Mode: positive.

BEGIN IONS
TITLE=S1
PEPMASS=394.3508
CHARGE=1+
45.0344 40 C2H5O+
45.0448 83
45.0720 3
59.0599 31
89.0598 100
98.9227 18
98.9445 3
107.0692 35 C4H11O3+
109.0651 26 C7H9O+
133.0856 32
151.0960 33 C6H15O4+
154.1305 3
195.1220 53 C8H19O5+ (C13H29N lost)
292.9903 6
307.0270 15
352.3407 24
354.0586 2
376.0823 9
377.1452 14
377.2969 7
END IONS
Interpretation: Tentative composition C21H48NO5+. A better scan would help confirm this. Retention time: 114.7 min.
Possible structures for C21H44O5 [M+NH4]+ (probability): 2-[2-[2-(2-tridecoxyethoxy)ethoxy]ethoxy]ethanol, CCCCCCCCCCCCCOCCOCCOCCOCCO 27%; none of these 73%

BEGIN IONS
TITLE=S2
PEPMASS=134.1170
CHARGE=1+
58.0659 7 C3H8N+ (C3H8O2 lost)
64.9273 9
79.0559 3
81.0570 14
86.0965 100 C5H12N+ (CH4O2 lost)
107.0579 6
116.1079 11
END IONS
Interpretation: C6H16NO2+; most likely C6H15NO2 as [M+H]+. No structure assigned. Retention time: 114.7 min.

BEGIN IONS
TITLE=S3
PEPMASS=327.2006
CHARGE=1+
43.0180 19 C2H3O+
45.0340 94 C2H5O+
73.0370 2
81.0687 2
89.0601 100 C4H9O2+
118.0519 3
123.0792 15 C8H11O+
133.0845 39
179.1067 4
238.2154 12
269.1723 5
END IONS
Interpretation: Likely heptaethylene glycol, OCCOCCOCCOCCOCCOCCOCCO or a close isomer (C14H30O8, [M+H]+). Class: Organooxygen compounds. Retention time: 114.8 min.
Possible structures for C14H30O8 [M+H]+ (probability): heptaethylene glycol, OCCOCCOCCOCCOCCOCCOCCO 45%; none of these 55%

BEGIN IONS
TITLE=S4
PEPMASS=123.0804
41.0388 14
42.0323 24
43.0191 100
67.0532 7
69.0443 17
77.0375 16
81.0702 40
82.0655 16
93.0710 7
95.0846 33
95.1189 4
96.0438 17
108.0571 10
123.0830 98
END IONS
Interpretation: Precursor loses CO to 95.0846, C2H2O to 81.0702, C2H6O to 77.0375. By mass alone: 95.0846 C7H11+, 82.0655 C5H8N+, 81.0702 C6H9+, 69.0443 C3H5N2+, 41.0388 C3H5+. No confident formula. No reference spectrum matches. Retention time: 114.8 min.

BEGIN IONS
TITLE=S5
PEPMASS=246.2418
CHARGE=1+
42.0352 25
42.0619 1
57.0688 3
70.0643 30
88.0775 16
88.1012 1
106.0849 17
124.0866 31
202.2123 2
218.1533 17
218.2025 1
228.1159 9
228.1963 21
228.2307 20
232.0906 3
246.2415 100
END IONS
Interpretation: The ion is C14H32NO2+. A better scan would help confirm this. Retention time: 114.8 min.

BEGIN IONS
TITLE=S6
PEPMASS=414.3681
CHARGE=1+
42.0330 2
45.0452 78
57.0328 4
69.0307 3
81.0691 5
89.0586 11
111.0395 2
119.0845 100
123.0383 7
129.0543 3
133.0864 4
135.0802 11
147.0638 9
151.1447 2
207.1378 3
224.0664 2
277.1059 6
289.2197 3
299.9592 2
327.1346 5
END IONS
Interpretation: By mass alone: 119.0845 C9H11+, 89.0586 C4H9O2+, 81.0691 C6H9+. Tentative formulas, best first: C23H48N3O3+ (71% of fragment height). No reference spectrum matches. Retention time: 114.8 min.

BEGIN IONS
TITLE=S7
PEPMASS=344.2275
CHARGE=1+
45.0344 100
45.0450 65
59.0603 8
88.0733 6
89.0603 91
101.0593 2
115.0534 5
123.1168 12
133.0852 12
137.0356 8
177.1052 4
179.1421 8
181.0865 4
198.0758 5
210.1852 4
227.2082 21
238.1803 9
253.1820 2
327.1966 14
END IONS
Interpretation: The ion is C14H34NO8+. A better scan would help confirm this. Retention time: 114.9 min.

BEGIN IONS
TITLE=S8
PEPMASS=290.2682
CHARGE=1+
42.0348 5
43.0404 7
56.0486 9 C3H6N+
57.0692 22 C4H9+
73.0287 9 C3H5O2+
74.0602 12 C3H8NO+
78.0544 9 C2H8NO2+
88.0742 4
100.1103 3
116.0691 4
122.0831 4
123.1144 3
126.1257 21
192.0965 7
200.9784 5
210.2188 4
219.1738 4
242.2472 81 C15H32NO+ (CH4O2 lost)
242.2975 2
246.1985 2
272.1271 5
273.1172 4
290.2687 100 C16H36NO3+ (precursor)
END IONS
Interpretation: C16H36NO3+; most likely C16H35NO3 as [M+H]+. No structure assigned. Retention time: 114.9 min.

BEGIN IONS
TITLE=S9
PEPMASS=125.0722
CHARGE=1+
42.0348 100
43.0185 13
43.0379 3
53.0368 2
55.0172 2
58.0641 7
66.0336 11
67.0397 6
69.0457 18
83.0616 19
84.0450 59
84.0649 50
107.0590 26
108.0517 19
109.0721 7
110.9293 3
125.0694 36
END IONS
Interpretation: Precursor loses C2H2O to 83.0616. By mass alone: 84.0450 C4H6NO+, 66.0336 C4H4N+, 43.0185 C2H3O+. Possible markers: 84.0450 (glutamate or glutamine fragment). No confident formula. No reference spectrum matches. Retention time: 114.9 min.

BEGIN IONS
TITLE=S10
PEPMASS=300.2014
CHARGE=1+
45.0340 100 C2H5O+
57.0709 5
72.0828 14
73.0640 10 C4H9O+
89.0598 91 C4H9O2+
115.0529 6
133.0847 36 C6H13O3+ (C6H17NO4 lost)
134.0889 3
148.0805 4
159.0815 9
165.9776 3
177.1085 13
210.1846 9
227.2078 5
269.1030 4
283.1687 4
END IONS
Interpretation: [M+NH4]+ of C12H26O7, probably Hexaethylene glycol, OCCOCCOCCOCCOCCOCCO. Retention time: 115.0 min.
Possible structures for C12H26O7 [M+NH4]+ (probability): Hexaethylene glycol, OCCOCCOCCOCCOCCOCCO 89%; none of these 11%

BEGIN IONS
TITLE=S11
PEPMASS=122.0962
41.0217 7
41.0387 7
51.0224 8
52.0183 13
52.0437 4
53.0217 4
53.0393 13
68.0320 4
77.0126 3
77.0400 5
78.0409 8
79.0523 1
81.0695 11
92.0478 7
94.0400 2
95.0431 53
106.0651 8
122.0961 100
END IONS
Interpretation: C8H12N+; most likely C8H11N as [M+H]+. No structure assigned. Retention time: 115.1 min.

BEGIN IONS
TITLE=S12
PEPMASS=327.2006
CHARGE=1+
43.0185 8 C2H3O+
45.0343 100 C2H5O+
89.0604 53 C4H9O2+
95.0822 9
125.0973 12
133.0847 10 C6H13O3+ (C8H18O5 lost)
265.2166 4
271.8965 3
283.1182 6
283.1994 5
END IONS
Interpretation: Likely heptaethylene glycol, OCCOCCOCCOCCOCCOCCOCCO or a close isomer (C14H30O8, [M+H]+). Retention time: 115.2 min.
Possible structures for C14H30O8 [M+H]+ (probability): heptaethylene glycol, OCCOCCOCCOCCOCCOCCOCCO 37%; none of these 63%

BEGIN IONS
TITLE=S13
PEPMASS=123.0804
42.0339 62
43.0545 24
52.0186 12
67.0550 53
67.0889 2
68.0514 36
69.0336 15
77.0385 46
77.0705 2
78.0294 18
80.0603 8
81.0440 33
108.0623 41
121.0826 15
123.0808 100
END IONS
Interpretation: C8H11O+; most likely C8H10O as [M+H]+. No structure assigned. Retention time: 115.2 min.

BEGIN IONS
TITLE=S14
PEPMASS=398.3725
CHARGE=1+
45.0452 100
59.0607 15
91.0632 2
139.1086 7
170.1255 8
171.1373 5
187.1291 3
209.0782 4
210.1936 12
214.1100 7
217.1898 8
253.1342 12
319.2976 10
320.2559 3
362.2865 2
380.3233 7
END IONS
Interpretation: By mass alone: 59.0607 C2H7N2+. Tentative formulas, best first: C23H48N3O2+ (54% of fragment height). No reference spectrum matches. Retention time: 115.3 min.

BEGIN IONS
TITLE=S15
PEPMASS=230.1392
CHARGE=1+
42.0340 6 C2H4N+ (C10H12N4 lost)
57.0692 5 C4H9+ (C8H7N5 lost)
66.0343 7 C4H4N+ (C8H12N4 lost)
82.0650 7 C5H8N+ (C7H8N4 lost)
107.0614 16
109.1019 4 C8H13+ (C4H3N5 lost)
124.0866 33 C6H10N3+ (C6H6N2 lost)
148.0851 12
149.0800 11
150.0782 4
163.0418 2
172.0846 3
189.1111 6
190.1131 4
230.1398 100 C12H16N5+ (precursor)
END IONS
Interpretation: The ion is C12H16N5+. Class: Diazines. A better scan would help confirm this. Retention time: 115.3 min.

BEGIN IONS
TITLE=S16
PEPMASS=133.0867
45.0180 18
45.0341 100 C2H5O+ (C4H8O2 lost)
89.0594 7 C4H9O2+ (C2H4O lost)
105.0693 10
131.0835 22
END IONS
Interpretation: Tentative composition C6H13O3+. Retention time: 115.4 min.

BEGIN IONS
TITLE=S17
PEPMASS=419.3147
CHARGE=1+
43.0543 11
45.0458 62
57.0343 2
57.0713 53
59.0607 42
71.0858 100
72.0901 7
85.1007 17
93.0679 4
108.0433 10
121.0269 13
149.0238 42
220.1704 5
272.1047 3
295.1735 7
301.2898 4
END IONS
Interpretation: The ion is C26H43O4+. A better scan would help confirm this. Retention time: 115.4 min.

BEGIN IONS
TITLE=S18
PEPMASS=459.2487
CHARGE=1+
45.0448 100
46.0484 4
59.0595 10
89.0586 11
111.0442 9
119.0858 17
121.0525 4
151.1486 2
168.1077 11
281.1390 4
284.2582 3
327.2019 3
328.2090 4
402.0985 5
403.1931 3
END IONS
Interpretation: By mass alone: 119.0858 C9H11+, 111.0442 C6H7O2+, 89.0586 C4H9O2+, 59.0595 C2H7N2+. No confident formula. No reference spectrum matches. Retention time: 115.4 min.

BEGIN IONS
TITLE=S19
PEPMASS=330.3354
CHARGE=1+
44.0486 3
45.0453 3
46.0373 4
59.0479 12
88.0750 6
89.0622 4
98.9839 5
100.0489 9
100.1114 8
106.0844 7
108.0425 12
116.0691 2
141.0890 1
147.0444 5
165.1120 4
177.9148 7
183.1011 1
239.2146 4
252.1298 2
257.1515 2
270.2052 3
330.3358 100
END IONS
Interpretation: Tentative composition C20H44NO2+. A better scan would help confirm this. Retention time: 115.5 min.

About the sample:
Species: Homo sapiens
Acquired on: 6545 Q-TOF LC/MS
Study: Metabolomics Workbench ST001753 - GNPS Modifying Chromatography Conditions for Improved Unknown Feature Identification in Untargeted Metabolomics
Tags: GNPS
Repository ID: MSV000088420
